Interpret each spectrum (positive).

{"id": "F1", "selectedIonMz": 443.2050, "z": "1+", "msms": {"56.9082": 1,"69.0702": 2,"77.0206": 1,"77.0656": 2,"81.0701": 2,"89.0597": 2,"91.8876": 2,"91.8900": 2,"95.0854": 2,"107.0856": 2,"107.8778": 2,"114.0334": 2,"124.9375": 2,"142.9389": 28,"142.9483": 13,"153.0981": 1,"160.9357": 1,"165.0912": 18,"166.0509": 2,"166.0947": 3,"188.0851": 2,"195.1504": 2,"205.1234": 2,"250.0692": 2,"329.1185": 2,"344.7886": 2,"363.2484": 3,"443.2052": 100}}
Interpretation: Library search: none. Formula: undetermined. Precursor loses SO3 to 363.2484. Small ions: 107.0856 C8H11+, 95.0854 C7H11+, 89.0597 C4H9O2+, 81.0701 C6H9+, 69.0702 C5H9+. It comes off at 5.9 min.

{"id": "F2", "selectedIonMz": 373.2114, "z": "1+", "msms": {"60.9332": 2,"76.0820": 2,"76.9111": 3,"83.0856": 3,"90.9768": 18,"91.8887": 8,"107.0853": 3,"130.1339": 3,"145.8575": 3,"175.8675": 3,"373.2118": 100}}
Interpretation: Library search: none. Formula: undetermined. Small ions: 130.1339 C6H16N3+, 107.0853 C8H11+, 83.0856 C6H11+. It comes off at 6.5 min.

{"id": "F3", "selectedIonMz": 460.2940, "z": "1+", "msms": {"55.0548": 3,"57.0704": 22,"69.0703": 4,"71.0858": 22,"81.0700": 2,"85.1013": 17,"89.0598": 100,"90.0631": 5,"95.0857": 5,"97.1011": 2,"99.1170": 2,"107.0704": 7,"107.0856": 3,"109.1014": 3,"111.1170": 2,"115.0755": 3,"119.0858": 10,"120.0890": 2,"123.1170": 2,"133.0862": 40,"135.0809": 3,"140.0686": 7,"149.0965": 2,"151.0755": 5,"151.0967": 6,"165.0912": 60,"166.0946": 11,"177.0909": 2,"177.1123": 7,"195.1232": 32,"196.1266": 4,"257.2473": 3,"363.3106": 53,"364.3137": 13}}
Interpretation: Tentatively CCCCCCCCCCCCOCCOCCOCCOCCOS(=O)(=O)O or a related isomer (C20H42O8S, [M+NH4]+). Likely class: Organic sulfuric acids and derivatives. It comes off at 6.0 min.
Structure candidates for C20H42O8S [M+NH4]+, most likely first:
  CCCCCCCCCCCCOCCOCCOCCOCCOS(=O)(=O)O: 53%
  other: 47%
Peak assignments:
  m/z 57.0704 C4H9+
  m/z 71.0858 C5H11+
  m/z 85.1013 C6H13+
  m/z 89.0598 C4H9O2+
  m/z 95.0857 C7H11+
  m/z 107.0704 C4H11O3+
  m/z 119.0858 C9H11+
  m/z 133.0862 C6H13O3+
  m/z 151.0755 C9H11O2+
  m/z 151.0967 C6H15O4+
  m/z 165.0912 C10H13O2+
  m/z 177.1123 C8H17O4+
  m/z 195.1232 C8H19O5+
  m/z 363.3106 C20H43O5+

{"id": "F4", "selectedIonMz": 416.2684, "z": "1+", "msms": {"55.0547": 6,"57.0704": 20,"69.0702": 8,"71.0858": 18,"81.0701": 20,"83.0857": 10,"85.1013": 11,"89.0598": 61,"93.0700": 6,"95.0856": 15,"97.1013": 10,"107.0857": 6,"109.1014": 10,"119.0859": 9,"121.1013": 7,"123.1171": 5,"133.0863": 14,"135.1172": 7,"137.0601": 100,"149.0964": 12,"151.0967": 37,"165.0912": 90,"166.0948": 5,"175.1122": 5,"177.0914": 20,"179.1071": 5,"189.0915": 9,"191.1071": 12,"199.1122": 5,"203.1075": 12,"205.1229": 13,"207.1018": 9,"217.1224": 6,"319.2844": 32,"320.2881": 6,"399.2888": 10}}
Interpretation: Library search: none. Formula: undetermined. Small ions: 165.0912 C10H13O2+, 151.0967 C6H15O4+, 149.0964 C10H13O+, 137.0601 C8H9O2+, 135.1172 C10H15+, 133.0863 C6H13O3+, 121.1013 C9H13+, 119.0859 C9H11+, 109.1014 C8H13+, 107.0857 C8H11+, 97.1013 C7H13+, 95.0856 C7H11+, 93.0700 C7H9+, 89.0598 C4H9O2+, 85.1013 C6H13+, 83.0857 C6H11+, 81.0701 C6H9+, 71.0858 C5H11+, 69.0702 C5H9+, 57.0704 C4H9+, 55.0547 C4H7+. Possible markers: 89.0598 (polyethylene glycol unit). It comes off at 5.9 min.

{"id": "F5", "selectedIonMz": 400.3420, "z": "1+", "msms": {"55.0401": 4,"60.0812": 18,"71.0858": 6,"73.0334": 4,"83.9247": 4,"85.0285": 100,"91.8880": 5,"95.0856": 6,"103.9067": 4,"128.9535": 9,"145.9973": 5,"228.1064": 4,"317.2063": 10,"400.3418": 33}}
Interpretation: Composition C23H46NO4+; not identified further. Likely class: Fatty Acyls. A better scan would help confirm this. It comes off at 5.3 min.
Peak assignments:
  m/z 60.0812 C3H10N+
  m/z 71.0858 C5H11+
  m/z 85.0285 C4H5O2+
  m/z 95.0856 C7H11+
  m/z 400.3418 precursor

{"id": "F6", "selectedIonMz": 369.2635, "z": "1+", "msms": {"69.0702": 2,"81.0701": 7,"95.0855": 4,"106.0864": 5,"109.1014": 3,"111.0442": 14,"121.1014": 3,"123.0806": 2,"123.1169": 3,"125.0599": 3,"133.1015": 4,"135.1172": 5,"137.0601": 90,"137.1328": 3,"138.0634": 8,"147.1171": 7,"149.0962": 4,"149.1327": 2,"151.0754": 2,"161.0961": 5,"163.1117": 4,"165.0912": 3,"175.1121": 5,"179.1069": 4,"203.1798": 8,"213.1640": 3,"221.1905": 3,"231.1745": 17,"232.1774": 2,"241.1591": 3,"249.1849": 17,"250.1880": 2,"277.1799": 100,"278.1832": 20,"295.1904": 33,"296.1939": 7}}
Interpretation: Ion formula probably C21H37O5+. This ion alone may not settle the call. It comes off at 6.3 min.
Peak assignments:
  m/z 81.0701 C6H9+
  m/z 111.0442 C6H7O2+
  m/z 135.1172 C10H15+
  m/z 137.0601 C8H9O2+
  m/z 147.1171 C11H15+
  m/z 161.0961 C11H13O+
  m/z 175.1121 C12H15O+
  m/z 203.1798 C15H23+
  m/z 249.1849 C16H25O2+
  m/z 295.1904 C17H27O4+

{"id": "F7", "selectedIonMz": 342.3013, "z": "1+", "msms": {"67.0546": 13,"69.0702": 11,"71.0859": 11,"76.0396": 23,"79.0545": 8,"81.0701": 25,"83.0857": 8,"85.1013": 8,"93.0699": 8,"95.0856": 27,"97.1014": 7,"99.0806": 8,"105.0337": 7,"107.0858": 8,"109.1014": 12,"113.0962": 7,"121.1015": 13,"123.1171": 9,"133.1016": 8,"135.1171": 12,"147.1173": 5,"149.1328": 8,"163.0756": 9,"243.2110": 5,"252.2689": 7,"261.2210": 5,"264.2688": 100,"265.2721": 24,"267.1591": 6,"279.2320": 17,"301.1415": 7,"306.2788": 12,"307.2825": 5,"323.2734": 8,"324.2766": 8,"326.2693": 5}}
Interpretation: Likely the lipid Cer 20:1;O2 (C20H39NO3, [M+H]+). It comes off at 5.8 min.
Peak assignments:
  m/z 67.0546 C5H7+
  m/z 69.0702 C5H9+
  m/z 71.0859 C5H11+
  m/z 76.0396 C2H6NO2+
  m/z 79.0545 C6H7+
  m/z 81.0701 C6H9+
  m/z 83.0857 C6H11+
  m/z 85.1013 C6H13+
  m/z 93.0699 C7H9+
  m/z 95.0856 C7H11+
  m/z 97.1014 C7H13+
  m/z 99.0806 C6H11O+
  m/z 105.0337 C7H5O+
  m/z 107.0858 C8H11+
  m/z 109.1014 C8H13+
  m/z 113.0962 C7H13O+
  m/z 121.1015 C9H13+
  m/z 123.1171 C9H15+
  m/z 133.1016 C10H13+
  m/z 135.1171 C10H15+
  m/z 147.1173 C11H15+
  m/z 149.1328 C11H17+
  m/z 243.2110 C18H27+
  m/z 252.2689 C17H34N+
  m/z 261.2210 C18H29O+
  m/z 264.2688 C18H34N+
  m/z 279.2320 C18H31O2+
  m/z 306.2788 C20H36NO+
  m/z 326.2693 C19H36NO3+

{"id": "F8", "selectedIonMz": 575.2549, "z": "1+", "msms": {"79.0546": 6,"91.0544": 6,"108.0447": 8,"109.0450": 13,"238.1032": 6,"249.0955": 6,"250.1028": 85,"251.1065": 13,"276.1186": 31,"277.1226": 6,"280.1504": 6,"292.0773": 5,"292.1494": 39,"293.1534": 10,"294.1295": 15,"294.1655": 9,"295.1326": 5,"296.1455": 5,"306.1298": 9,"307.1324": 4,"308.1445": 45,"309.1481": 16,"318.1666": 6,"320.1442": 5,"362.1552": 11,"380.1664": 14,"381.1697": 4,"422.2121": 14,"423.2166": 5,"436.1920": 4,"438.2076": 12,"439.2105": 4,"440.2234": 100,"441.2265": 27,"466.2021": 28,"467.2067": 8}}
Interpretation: Likely formula C33H35FN2O6 ([M+H]+, ion C33H36FN2O6+). Likely class: Pyrroles. It comes off at 4.8 min.
Structure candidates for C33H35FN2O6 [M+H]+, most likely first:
  ortho-Hydroxyatorvastatin, CC(C)c1c(C(=O)Nc2ccccc2O)c(-c2ccccc2)c(-c2ccc(F)cc2)n1CCC(O)CC(O)CC(=O)O: 27%
  para-Hydroxyatorvastatin, CC(C)c1c(C(=O)Nc2ccc(O)cc2)c(-c2ccccc2)c(-c2ccc(F)cc2)n1CCC(O)CC(O)CC(=O)O: 17%
  other: 56%
Peak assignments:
  m/z 91.0544 C7H7+
  m/z 108.0447 C6H6NO+
  m/z 109.0450 C7H6F+
  m/z 238.1032 C16H13FN+
  m/z 250.1028 C17H13FN+
  m/z 276.1186 C19H15FN+
  m/z 280.1504 C19H19FN+
  m/z 292.0773 C18H11FNO2+
  m/z 292.1494 C20H19FN+
  m/z 294.1295 C19H17FNO+
  m/z 294.1655 C20H21FN+
  m/z 296.1455 C19H19FNO+
  m/z 306.1298 C20H17FNO+
  m/z 307.1324 C20H19O3+
  m/z 318.1666 C22H21FN+
  m/z 380.1664 C23H23FNO3+

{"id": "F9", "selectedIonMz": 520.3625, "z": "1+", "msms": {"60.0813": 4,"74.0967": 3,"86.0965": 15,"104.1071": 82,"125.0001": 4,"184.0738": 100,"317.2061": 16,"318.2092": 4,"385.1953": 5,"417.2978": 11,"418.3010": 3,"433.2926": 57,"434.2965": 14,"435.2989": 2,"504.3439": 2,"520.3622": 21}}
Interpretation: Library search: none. Formula: undetermined. Small ions: 104.1071 C5H14NO+, 86.0965 C5H12N+. Possible markers: 104.1071 (choline). It comes off at 5.4 min.

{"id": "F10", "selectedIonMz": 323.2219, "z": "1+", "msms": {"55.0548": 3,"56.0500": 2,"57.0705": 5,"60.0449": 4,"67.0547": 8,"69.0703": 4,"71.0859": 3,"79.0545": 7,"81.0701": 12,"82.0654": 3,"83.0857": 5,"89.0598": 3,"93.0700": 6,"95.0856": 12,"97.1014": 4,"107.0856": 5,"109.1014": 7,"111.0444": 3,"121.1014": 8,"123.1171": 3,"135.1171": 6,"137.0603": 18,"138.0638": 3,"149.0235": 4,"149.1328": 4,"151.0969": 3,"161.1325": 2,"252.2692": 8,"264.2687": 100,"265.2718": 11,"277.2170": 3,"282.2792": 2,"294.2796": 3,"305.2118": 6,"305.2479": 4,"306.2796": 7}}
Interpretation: Ion formula probably C19H31O4+. Some main peaks are unassigned, so the spectrum may be mixed. It comes off at 5.8 min.

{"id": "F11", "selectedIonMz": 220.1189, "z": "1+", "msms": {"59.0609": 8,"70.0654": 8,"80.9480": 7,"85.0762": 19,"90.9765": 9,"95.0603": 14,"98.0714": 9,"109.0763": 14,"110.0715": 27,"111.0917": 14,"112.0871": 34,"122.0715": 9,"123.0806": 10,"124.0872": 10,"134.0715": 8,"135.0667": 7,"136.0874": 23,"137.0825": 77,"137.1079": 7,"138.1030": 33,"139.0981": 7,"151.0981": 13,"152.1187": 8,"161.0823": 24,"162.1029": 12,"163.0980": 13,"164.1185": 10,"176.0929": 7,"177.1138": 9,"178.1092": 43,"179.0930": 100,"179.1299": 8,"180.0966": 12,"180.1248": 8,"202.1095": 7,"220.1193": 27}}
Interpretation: Ion formula probably C10H14N5O+. It comes off at 7.4 min.
Peak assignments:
  m/z 59.0609 C2H7N2+
  m/z 70.0654 C4H8N+
  m/z 85.0762 C4H9N2+
  m/z 95.0603 C5H7N2+
  m/z 98.0714 C4H8N3+
  m/z 109.0763 C6H9N2+
  m/z 110.0715 C5H8N3+
  m/z 111.0917 C6H11N2+
  m/z 112.0871 C5H10N3+
  m/z 122.0715 C6H8N3+
  m/z 124.0872 C6H10N3+
  m/z 134.0715 C7H8N3+
  m/z 135.0667 C6H7N4+
  m/z 136.0874 C7H10N3+
  m/z 137.0825 C6H9N4+
  m/z 137.1079 C8H13N2+
  m/z 138.1030 C7H12N3+
  m/z 139.0981 C6H11N4+
  m/z 151.0981 C7H11N4+
  m/z 152.1187 C8H14N3+
  m/z 161.0823 C8H9N4+
  m/z 162.1029 C9H12N3+
  m/z 163.0980 C8H11N4+
  m/z 164.1185 C9H14N3+
  m/z 176.0929 C8H10N5+
  m/z 178.1092 C8H12N5+
  m/z 179.0930 C8H11N4O+
  m/z 202.1095 C10H12N5+
  m/z 220.1193 precursor

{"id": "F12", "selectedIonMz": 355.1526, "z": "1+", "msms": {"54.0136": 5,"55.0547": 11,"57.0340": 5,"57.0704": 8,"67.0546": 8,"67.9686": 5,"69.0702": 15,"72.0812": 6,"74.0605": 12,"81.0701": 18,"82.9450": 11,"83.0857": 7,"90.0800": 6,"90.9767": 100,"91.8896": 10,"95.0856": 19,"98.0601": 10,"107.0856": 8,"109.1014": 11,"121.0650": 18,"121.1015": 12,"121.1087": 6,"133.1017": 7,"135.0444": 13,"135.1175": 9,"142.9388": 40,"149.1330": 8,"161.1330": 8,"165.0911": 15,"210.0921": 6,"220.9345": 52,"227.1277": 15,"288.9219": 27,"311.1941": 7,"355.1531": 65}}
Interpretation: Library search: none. Formula: undetermined. Small ions: 161.1330 C12H17+, 149.1330 C11H17+, 135.1175 C10H15+, 133.1017 C10H13+, 121.1015 C9H13+, 121.0650 C8H9O+, 109.1014 C8H13+, 107.0856 C8H11+, 98.0601 C5H8NO+, 95.0856 C7H11+, 83.0857 C6H11+, 81.0701 C6H9+, 74.0605 C3H8NO+, 72.0812 C4H10N+, 69.0702 C5H9+, 67.0546 C5H7+, 57.0704 C4H9+, 57.0340 C3H5O+, 55.0547 C4H7+. It comes off at 5.6 min.

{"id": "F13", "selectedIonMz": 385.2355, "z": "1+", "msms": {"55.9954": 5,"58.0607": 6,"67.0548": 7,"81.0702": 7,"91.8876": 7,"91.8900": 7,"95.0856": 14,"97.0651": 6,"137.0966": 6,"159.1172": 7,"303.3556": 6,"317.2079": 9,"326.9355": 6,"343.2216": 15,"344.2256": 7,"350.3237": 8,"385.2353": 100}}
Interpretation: Ion formula probably C22H34NaO4+. This ion alone may not settle the call. It comes off at 5.7 min.

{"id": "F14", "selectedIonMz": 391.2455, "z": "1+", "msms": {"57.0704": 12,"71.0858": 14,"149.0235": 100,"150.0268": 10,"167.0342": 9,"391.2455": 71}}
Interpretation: Ion formula probably C21H36NaO5+. This ion alone may not settle the call. It comes off at 6.3 min.
Peak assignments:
  m/z 57.0704 C4H9+
  m/z 71.0858 C5H11+
  m/z 149.0235 C8H5O3+
  m/z 167.0342 C8H7O4+
  m/z 391.2455 precursor
